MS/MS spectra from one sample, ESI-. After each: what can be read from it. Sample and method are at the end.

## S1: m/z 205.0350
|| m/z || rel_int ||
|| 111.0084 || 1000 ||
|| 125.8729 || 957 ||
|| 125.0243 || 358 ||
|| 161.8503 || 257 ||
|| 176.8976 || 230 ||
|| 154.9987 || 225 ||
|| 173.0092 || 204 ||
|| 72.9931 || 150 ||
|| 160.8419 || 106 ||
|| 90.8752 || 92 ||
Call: Tentative composition C7H9O7-. Confidence 0.80. Retention time: 1.4 min. Energy setting: 30.
Peak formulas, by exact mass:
- 173.0092 C6H5O6- (loss of CH4O)
- 125.0243 C6H5O3- (loss of CH4O4)
- 111.0084 C5H3O3- (loss of C2H6O4)
- 72.9931 C2HO3- (loss of C5H8O4)

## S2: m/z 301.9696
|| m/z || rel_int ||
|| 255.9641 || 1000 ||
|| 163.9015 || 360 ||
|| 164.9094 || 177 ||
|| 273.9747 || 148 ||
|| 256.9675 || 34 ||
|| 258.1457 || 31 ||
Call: Reads as inorganic or metal-containing ion. Confidence 0.65. Retention time: 1.8 min. Energy setting: 30.

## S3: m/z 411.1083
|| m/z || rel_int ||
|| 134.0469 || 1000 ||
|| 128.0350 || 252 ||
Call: Ion C15H19N6O6S-, likely [M-H]- of C15H20N6O6S; structure open. This scan alone may not settle the call. Confidence 0.88. Retention time: 1.4 min. Energy setting: 30.
Peak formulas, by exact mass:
- 134.0469 C5H4N5-
- 128.0350 C5H6NO3-

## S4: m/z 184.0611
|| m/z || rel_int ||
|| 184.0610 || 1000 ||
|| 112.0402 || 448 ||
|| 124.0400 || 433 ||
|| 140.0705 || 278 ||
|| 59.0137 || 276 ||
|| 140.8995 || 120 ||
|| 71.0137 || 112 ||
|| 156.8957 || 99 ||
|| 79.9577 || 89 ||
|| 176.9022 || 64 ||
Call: Composition C8H10NO4-; not identified further. This scan alone may not settle the call. Confidence 0.98. Retention time: 2.8 min. Energy setting: 30.
Peak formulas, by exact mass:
- 184.0610 C8H10NO4- (precursor)
- 140.0705 C7H10NO2- (loss of CO2)
- 124.0400 C6H6NO2- (loss of C2H4O2)
- 112.0402 C5H6NO2- (loss of C3H4O2)
- 71.0137 C3H3O2- (loss of C5H7NO2)
- 59.0137 C2H3O2- (loss of C6H7NO2)

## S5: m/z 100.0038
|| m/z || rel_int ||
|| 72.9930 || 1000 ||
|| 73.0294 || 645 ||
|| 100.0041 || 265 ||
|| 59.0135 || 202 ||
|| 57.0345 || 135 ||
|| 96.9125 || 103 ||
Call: Ion C3H2NO3-, likely [M-H]- of C3H3NO3; structure open. Retention time: 2.8 min. Energy setting: 30.

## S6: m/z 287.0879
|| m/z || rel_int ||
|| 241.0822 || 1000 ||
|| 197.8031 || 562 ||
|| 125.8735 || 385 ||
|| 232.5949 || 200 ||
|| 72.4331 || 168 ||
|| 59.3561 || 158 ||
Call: Tentative composition C11H15N2O7-. Much of the strong signal is not assigned to this ion. Retention time: 2.3 min. Energy setting: 30.

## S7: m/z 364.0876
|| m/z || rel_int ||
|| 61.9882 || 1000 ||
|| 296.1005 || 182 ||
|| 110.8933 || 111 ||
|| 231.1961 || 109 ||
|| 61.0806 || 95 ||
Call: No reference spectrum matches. Formula candidates: C13H18NO11-, score 0.55. Retention time: 1.4 min. Energy setting: 30.

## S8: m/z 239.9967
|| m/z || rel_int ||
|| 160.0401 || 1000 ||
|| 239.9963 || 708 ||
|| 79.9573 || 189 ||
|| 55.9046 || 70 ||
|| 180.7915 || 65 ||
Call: Ion C9H6NO5S-, likely [M-H]- of C9H7NO5S; structure open. Confidence 0.89. Retention time: 3.0 min. Energy setting: 30.
Peak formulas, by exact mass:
- 239.9963 C9H6NO5S- (precursor)
- 160.0401 C9H6NO2- (loss of SO3)

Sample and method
Organism or sample type: Mus musculus
Instrument: Thermo Orbitrap Exploris 120
Preparation in this study: Ileal contents extracted with 80% methanol-water by vortex and ultrasonication at low temperature; ACQUITY UPLC HSS T3 column; Thermo Orbitrap Exploris 120, DDA, positive and negative HESI modes; QC injected periodically.
Material: ileal contents
Strain: C57BL/6J
Extract: 80% methanol-water
Dose: 12 mg/kg
Treatment: sodium fluoride (gavage)
Time: 8 weeks
Title: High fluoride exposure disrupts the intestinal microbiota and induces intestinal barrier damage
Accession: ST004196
